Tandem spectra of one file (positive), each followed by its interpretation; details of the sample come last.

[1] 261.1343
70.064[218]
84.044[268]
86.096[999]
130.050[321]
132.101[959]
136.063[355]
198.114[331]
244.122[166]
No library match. No formula scored well. Low-mass fragments fit 132.101 C6H14NO2+, 86.096 C5H12N+, 84.044 C4H6NO+, 70.064 C4H8N+. Often a marker: 86.096 (leucine or isoleucine immonium), 84.044 (glutamate or glutamine fragment), 70.064 (proline immonium); isomers are possible. Retention 207 s.

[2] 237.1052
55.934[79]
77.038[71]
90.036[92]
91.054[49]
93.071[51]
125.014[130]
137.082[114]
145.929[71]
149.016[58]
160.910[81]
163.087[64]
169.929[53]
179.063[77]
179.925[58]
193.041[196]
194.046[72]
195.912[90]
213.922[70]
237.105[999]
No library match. No formula scored well. Low-mass fragments fit 91.054 C7H7+, 77.038 C6H5+. Often a marker: 91.054 (benzyl or tropylium); isomers are possible. Retention 214 s.

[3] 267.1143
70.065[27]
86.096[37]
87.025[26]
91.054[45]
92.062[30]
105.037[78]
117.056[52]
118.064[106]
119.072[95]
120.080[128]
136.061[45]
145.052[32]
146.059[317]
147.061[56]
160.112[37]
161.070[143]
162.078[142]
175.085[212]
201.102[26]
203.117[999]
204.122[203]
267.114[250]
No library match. Tentative formulas, best first: C13H19N2O2S+, score 0.48. Low-mass fragments fit 120.080 C8H10N+, 118.064 C8H8N+. Retention 229 s.

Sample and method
Sample origin: Mus musculus
Mass spectrometer: impact II
Material: lung
Method: reversed-phase C18, positive mode, Impact II QTOF
Study: Analysis of dietary 13C6 isotope tracing through untargeted metabolomics - Reversephasepositive part
